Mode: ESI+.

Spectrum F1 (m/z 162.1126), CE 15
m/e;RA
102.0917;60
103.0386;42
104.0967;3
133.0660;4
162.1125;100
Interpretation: Best ion formula, uncertain: C7H16NO3+. Confidence 0.68. tR 582 s.
Peak formulas, by exact mass: 102.0917 C5H12NO+; 103.0386 C4H7O3+; 162.1125 C7H16NO3+ precursor

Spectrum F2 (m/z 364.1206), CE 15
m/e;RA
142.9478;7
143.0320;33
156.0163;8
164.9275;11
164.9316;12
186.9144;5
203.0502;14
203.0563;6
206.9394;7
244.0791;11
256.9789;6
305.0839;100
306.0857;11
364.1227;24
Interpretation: Ion C12H23NNaO10+, likely [M+Na]+ of C12H23NO10; structure open. A better scan would help confirm this. Confidence 0.92. tR 689 s.
Peak formulas, by exact mass: 143.0320 C4H8NaO4+; 203.0563 C8H11O6+; 206.9394 C2NaO10+; 244.0791 C8H15NNaO6+; 305.0839 C10H18NaO9+; 364.1227 C12H23NNaO10+ precursor

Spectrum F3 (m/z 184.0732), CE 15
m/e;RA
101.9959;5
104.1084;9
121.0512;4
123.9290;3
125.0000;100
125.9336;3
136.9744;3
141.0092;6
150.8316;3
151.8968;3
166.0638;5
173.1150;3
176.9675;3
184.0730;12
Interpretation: Best ion formula, uncertain: C5H15NO4P+. A better scan would help confirm this. Confidence 0.83. tR 793 s.
Peak formulas, by exact mass: 125.0000 C2H6O4P+; 166.0638 C5H13NO3P+; 184.0730 C5H15NO4P+ precursor

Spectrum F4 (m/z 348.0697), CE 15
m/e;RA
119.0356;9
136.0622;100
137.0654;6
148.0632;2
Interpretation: [M+H]+ of C10H14N5O7P; probably adenosine 5'-monophosphate, Nc1ncnc2c1ncn2C1OC(COP(=O)(O)O)C(O)C1O or a near isomer. Confidence 0.84. tR 649 s.
Peak formulas, by exact mass: 119.0356 C5H3N4+; 136.0622 C5H6N5+
Chance of each structure for C10H14N5O7P [M+H]+: adenosine 5'-monophosphate, Nc1ncnc2c1ncn2C1OC(COP(=O)(O)O)C(O)C1O: 30%; 3'-AMP, Nc1ncnc2c1ncn2C1OC(CO)C(OP(=O)(O)O)C1O: 5%; 2'-Adenylic acid, Nc1ncnc2c1ncn2C1OC(CO)C(O)C1OP(=O)(O)O: 4%; not listed: 61%

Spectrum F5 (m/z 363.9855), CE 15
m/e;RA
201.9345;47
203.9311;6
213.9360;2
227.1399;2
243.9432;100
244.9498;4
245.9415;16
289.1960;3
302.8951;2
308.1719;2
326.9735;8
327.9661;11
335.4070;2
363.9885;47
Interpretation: Reads as inorganic or metal-containing ion. Confidence 0.80. tR 552 s.

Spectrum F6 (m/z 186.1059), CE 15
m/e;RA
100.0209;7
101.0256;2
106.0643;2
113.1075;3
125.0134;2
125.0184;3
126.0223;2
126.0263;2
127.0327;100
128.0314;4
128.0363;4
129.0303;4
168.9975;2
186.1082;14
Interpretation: Best ion formula, uncertain: C8H16N3S+. The call may need more than this one scan. Confidence 0.64. tR 546 s.
Peak formulas, by exact mass: 100.0209 C4H6NS+; 127.0327 C5H7N2S+; 186.1082 C8H16N3S+ precursor

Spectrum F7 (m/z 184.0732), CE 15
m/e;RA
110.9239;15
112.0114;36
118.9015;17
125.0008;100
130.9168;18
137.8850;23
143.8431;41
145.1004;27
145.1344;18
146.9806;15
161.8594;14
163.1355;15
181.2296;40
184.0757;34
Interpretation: The ion is C5H15NO4P+. A better scan would help confirm this. Some main peaks are unassigned, so the spectrum may be mixed. tR 810 s.

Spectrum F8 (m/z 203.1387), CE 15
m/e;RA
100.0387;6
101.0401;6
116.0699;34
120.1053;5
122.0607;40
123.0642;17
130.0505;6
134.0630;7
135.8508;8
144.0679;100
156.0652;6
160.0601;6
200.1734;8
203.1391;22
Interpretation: Best ion formula, uncertain: C9H19N2O3+. This ion alone may not settle the call. Some main peaks are unassigned, so the spectrum may be mixed. tR 555 s.

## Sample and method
Mass spectrometer: Waters SYNAPT G2-S
